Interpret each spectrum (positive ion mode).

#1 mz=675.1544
675.153	100	C29H32NaO17+ (precursor)
613.152	23	C28H30NaO14+ (loss of CH2O3)
473.127	13
411.126	9
614.152	8
237.185	6	C15H25O2+
225.012	4	C11H6NaO4+
531.109	4
127.034	3	C4H8NaO3+
615.143	3
Result: Likely formula C29H32O17 ([M+Na]+, ion C29H32NaO17+). A better scan would help confirm this. It comes off at 4.3 min.
Chance of each structure for C29H32O17 [M+Na]+: COc1cc(-c2oc3c(OC)c(O)cc(O)c3c(=O)c2OC2OC(COC(=O)CC(C)(O)CC(=O)O)C(O)C(O)C2O)ccc1O 0.23 | COc1cc(-c2oc3cc(O)cc(O)c3c(=O)c2OC2OC(COC(=O)CC(C)(O)CC(=O)O)C(O)C(O)C2O)cc(OC)c1O (in silico) 0.06 | something else 0.71

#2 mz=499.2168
251.163	100
177.127	30	C12H17O+
233.152	24
252.167	18
127.038	12	C6H7O3+
499.216	12	C22H36NaO11+ (precursor)
159.028	9	C6H7O5+
205.156	7
109.029	5	C6H5O2+
187.147	5	C14H19+
Result: Likely formula C22H36O11 ([M+Na]+, ion C22H36NaO11+). A better scan would help confirm this. It comes off at 4.4 min.
Chance of each structure for C22H36O11 [M+Na]+: CC(O)(CC(=O)O)CC(=O)OCC1OC(OC2CC3C(O)CC2(C)C3(C)C)C(O)C(O)C1O 0.15 | something else 0.85

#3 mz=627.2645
235.168	100	C15H23O2+
127.038	97	C6H7O3+
624.033	39
231.048	29	C9H11O7+
217.157	24	C15H21O+
109.029	20	C6H5O2+
187.058	18	C8H11O5+
145.048	18	C6H9O4+
291.069	16	C11H15O9+
273.060	16	C11H13O8+
Result: Likely formula C30H42O14 ([M+H]+, ion C30H43O14+). It comes off at 4.7 min.

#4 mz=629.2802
237.184	100	C15H25O2+
127.038	46	C6H7O3+
231.049	16	C9H11O7+
238.188	15
145.049	10	C6H9O4+
109.027	10	C6H5O2+
187.059	9	C8H11O5+
219.173	9	C15H23O+
375.092	8	C15H19O11+
217.157	8	C15H21O+
Result: Likely formula C30H44O14 ([M+H]+, ion C30H45O14+). It comes off at 4.8 min.

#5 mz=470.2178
116.070	100	C5H10NO2+
203.033	47	C11H7O4+
70.066	16	C4H8N+
215.033	12	C12H7O4+
470.215	6	C26H32NO7+ (precursor)
204.035	6
135.116	6	C10H15+
117.074	5
153.126	4	C10H17O+
219.173	4	C15H23O+
Result: Likely formula C26H31NO7 ([M+H]+, ion C26H32NO7+). It comes off at 5.0 min.

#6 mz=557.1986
201.036	100
557.199	84	C27H34NaO11+ (precursor)
356.182	36
355.172	28
388.171	20
203.052	12
185.041	11	C6H10NaO5+
389.174	7
202.039	7
357.183	5
Result: Tentative composition C27H34NaO11+. It comes off at 5.1 min.
Chance of each structure for C27H34O11 [M+Na]+: CC(=CCOc1c2ccoc2cc2oc(=O)ccc12)CCC(OC1OC(CO)C(O)C(O)C1O)C(C)(C)O 0.11 | something else 0.89

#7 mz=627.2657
624.035	100
217.159	70	C15H21O+
127.040	69	C6H7O3+
109.028	25	C6H5O2+
145.048	24	C6H9O4+
291.069	16	C11H15O9+
231.050	16	C9H11O7+
235.168	15	C15H23O2+
187.059	14	C8H11O5+
203.032	14	C11H7O4+
Result: Tentative composition C30H43O14+. It comes off at 5.2 min.

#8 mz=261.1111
131.048	100	C9H7O+
189.054	90	C11H9O3+ (loss of C4H8O)
103.054	14	C8H7+
159.042	11	C10H7O2+
132.052	9
175.036	5	C10H7O3+ (loss of C5H10O)
Result: [M+H]+ of C15H16O4; a weak lead is Isomeranzin, COc1ccc2ccc(=O)oc2c1CC(=O)C(C)C or something close to it. Class: Coumarins and derivatives. It comes off at 5.4 min.
Chance of each structure: Meranzin, COc1ccc2ccc(=O)oc2c1CC(O)C(C)(C)O as [M+H-H2O]+ 0.13 | Isomeranzin, COc1ccc2ccc(=O)oc2c1CC(=O)C(C)C as [M+H]+ 0.09 | Meranzin, COc1ccc2ccc(=O)oc2c1CC1OC1(C)C as [M+H]+ 0.08 | something else 0.70

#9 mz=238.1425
178.121	100	C11H16NO+ (loss of C2H4O2)
136.111	19	C9H14N+
148.074	14	C9H10NO+ (loss of C4H10O2)
238.144	10	C13H20NO3+ (precursor)
109.065	9	C7H9O+
150.129	5
179.127	4
119.085	4	C9H11+
149.082	4
94.067	3
Result: Likely formula C13H19NO3 ([M+H]+, ion C13H20NO3+). It comes off at 5.4 min.

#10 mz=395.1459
395.145	100	C21H24NaO6+ (precursor)
194.126	47
225.014	40
224.006	21
226.116	11
126.064	10
158.054	7
125.056	7	C5H10NaO2+
193.119	7	C10H18NaO2+
135.078	7
Result: The ion is C21H24NaO6+. It comes off at 5.6 min.

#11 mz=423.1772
423.178	100	C23H28NaO6+ (precursor)
222.157	43
225.014	39	C11H6NaO4+
177.123	37	C10H18NaO+
221.149	22	C12H22NaO2+
224.007	18
254.149	14
135.078	7
223.164	6
226.017	6
Result: Likely formula C23H28O6 ([M+Na]+, ion C23H28NaO6+). Class: Coumarins and derivatives. It comes off at 6.8 min.
Chance of each structure for C23H28O6 [M+Na]+: CCOC(C)(C)C(O)CCC(C)=CCOc1c2ccoc2cc2oc(=O)ccc12 0.30 | CCOC(CCC(C)=CCOc1c2occc2cc2ccc(=O)oc12)C(C)(C)O 0.09 | CCOC(CCC(C)=CCOc1c2ccoc2cc2oc(=O)ccc12)C(C)(C)O (in silico) 0.06 | something else 0.55

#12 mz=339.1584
203.033	100	C11H7O4+
147.043	14	C9H7O2+
204.036	10
159.043	6	C10H7O2+
131.048	3
175.038	2
Result: [M+H]+ of C21H22O4, probably Bergamottin, CC(C)=CCCC(C)=CCOc1c2ccoc2cc2oc(=O)ccc12. It comes off at 8.0 min.
Chance of each structure for C21H22O4 [M+H]+: Bergamottin, CC(C)=CCCC(C)=CCOc1c2ccoc2cc2oc(=O)ccc12 0.72 | something else 0.28

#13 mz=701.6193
384.326	100	C26H42NO+
401.352	52	C26H45N2O+
665.598	33	C44H77N2O2+ (loss of 2 H2O)
385.329	30
666.602	17
402.355	15
355.299	10	C25H39O+
131.085	5	C10H11+
105.069	5	C8H9+
386.333	4
Result: Tentative composition C44H81N2O4+. Class: Fatty Acyls. It comes off at 9.6 min.
Chance of each structure for C44H80N2O4 [M+H]+: CCCCCCC(O)CCCCCCCCCCC(=O)NCc1cccc(CNC(=O)CCCCCCCCCCC(O)CCCCCC)c1 0.28 | CCCCCCC(O)CCCCCCCCCCC(=O)NCc1ccc(CNC(=O)CCCCCCCCCCC(O)CCCCCC)cc1 0.17 | CCCCCCCC(O)CCCCCCCCCC(=O)NCc1cccc(CNC(=O)CCCCCCCCCC(O)CCCCCCC)c1 0.03 | something else 0.52

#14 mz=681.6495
381.383	100	C24H49N2O+
645.629	70	C42H81N2O2+ (loss of 2 H2O)
646.632	39
382.386	30
364.355	20	C24H46NO+
100.112	8	C6H14N+
663.639	7	C42H83N2O3+ (loss of H2O)
647.636	6
365.363	5
681.656	3
Result: [M+H]+ of C42H84N2O4; a weak lead is CCCCCCC(O)CCCCCCCCCCC(=O)NCCCCCCNC(=O)CCCCCCCCCCC(O)CCCCCC or something close to it. Class: Fatty Acyls. It comes off at 9.6 min.
Chance of each structure for C42H84N2O4 [M+H]+: CCCCCCC(O)CCCCCCCCCCC(=O)NCCCCCCNC(=O)CCCCCCCCCCC(O)CCCCCC 0.51 | CCCCCCCCC(O)CCCCCCCCC(=O)NCCCCCCNC(=O)CCCCCCCCC(O)CCCCCCCC 0.04 | something else 0.45

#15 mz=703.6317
703.633	100	C44H83N2O4+ (precursor)
384.324	58	C26H42NO+
401.352	29	C26H45N2O+
385.330	20
402.352	20	C23H48NO4+
665.587	19
262.252	12	C18H32N+
248.235	11	C17H30N+
682.599	10
666.595	8
Result: [M+H]+ of C44H82N2O4; a weak lead is CCCCCCCCC=CCCCCCCCC(=O)OCC(CN1CCN(C)CC1)OC(=O)CCCCCCCC=CCCCCCCCC or something close to it. A better scan would help confirm this. It comes off at 9.7 min.
Chance of each structure for C44H82N2O4 [M+H]+: CCCCCCCCC=CCCCCCCCC(=O)OCC(CN1CCN(C)CC1)OC(=O)CCCCCCCC=CCCCCCCCC 0.65 | something else 0.35

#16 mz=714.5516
262.252	100	C18H32N+
534.488	21	C34H64NO3+
516.476	20	C34H62NO2+
263.256	18
250.252	12	C17H32N+
280.261	11	C18H34NO+
517.480	10
535.494	8
696.537	8	C40H74NO8+ (loss of H2O)
518.492	7	C34H64NO2+
Result: Tentatively the lipid HexCer 34:2;O3 (C40H75NO9, [M+H]+). It comes off at 9.9 min.

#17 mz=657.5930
358.310	100	C24H40NO+
384.325	68	C26H42NO+
359.315	25
401.350	24	C26H45N2O+
385.329	23
639.581	20	C42H75N2O2+ (loss of H2O)
375.337	16	C24H43N2O+
115.111	11	C7H15O+
402.356	9
173.151	9	C10H21O2+
Result: Tentative composition C42H77N2O3+. It comes off at 10.5 min.

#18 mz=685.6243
386.341	100	C26H44NO+
384.325	62	C26H42NO+
387.345	30
667.613	23	C44H79N2O2+ (loss of H2O)
403.368	22	C26H47N2O+
401.353	20	C26H45N2O+
385.328	17
668.614	10
105.070	8	C8H9+
402.354	6
Result: Tentative composition C44H81N2O3+. It comes off at 11.1 min.
Chance of each structure for C44H80N2O3 [M+H]+: CCCCCCCCCCCCCCCCCC(=O)NCc1cccc(CNC(=O)CCCCCCCCCCC(O)CCCCCC)c1 0.26 | something else 0.74

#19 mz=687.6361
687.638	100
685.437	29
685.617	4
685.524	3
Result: The ion is C42H84N2NaO3+. This ion alone may not settle the call. It comes off at 11.3 min.

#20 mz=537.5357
282.278	100	C18H36NO+
283.281	21
299.304	19	C18H39N2O+
281.295	14	C18H37N2+
300.308	5
537.534	3	C34H69N2O2+ (precursor)
284.284	3
Result: [M+H]+ of C34H68N2O2; a weak lead is N-[2-(hexadecanoylamino)ethyl]hexadecanamide, CCCCCCCCCCCCCCCC(=O)NCCNC(=O)CCCCCCCCCCCCCCC or something close to it. Class: Fatty Acyls. It comes off at 12.0 min.
Chance of each structure for C34H68N2O2 [M+H]+: N-[2-(hexadecanoylamino)ethyl]hexadecanamide, CCCCCCCCCCCCCCCC(=O)NCCNC(=O)CCCCCCCCCCCCCCC 0.68 | something else 0.32

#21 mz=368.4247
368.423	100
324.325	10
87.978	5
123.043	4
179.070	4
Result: Tentative composition C25H54N+. It comes off at 12.3 min.

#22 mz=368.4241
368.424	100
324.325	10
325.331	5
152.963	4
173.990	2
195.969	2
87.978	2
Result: Tentative composition C25H54N+. A better scan would help confirm this. It comes off at 13.0 min.

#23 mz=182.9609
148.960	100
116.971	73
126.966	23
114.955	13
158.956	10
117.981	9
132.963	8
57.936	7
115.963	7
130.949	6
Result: Reads as inorganic or metal-containing ion. It comes off at 13.2 min.

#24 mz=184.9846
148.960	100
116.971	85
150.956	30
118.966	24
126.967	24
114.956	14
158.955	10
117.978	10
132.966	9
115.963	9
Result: Reads as inorganic or metal-containing ion. It comes off at 13.2 min.

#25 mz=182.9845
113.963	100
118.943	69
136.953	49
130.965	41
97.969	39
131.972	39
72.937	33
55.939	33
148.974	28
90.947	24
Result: Reads as inorganic or metal-containing ion. It comes off at 13.5 min.

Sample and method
Source given for the study: food metagenome
MS platform: maXis
Preparation in this study: Standard ethanol extraction of food; C18 reversed-phase UHPLC, Bruker maXis Impact QTOF, positive polarity LC-MS/MS.
Study design: Untargeted LC-MS/MS profiling of many fruit, vegetable and mixed food items from the Global FoodOmics project, each extracted with ethanol. The design is a catalogue of different foods, with blanks and standard mixes.
Sample metadata: material: Grapefruit_raw; method: C18 UHPLC, positive mode, maXis Impact; extract: ethanol
Data set: GFOP - Food - plate26 fruit/veg mixed
Accession: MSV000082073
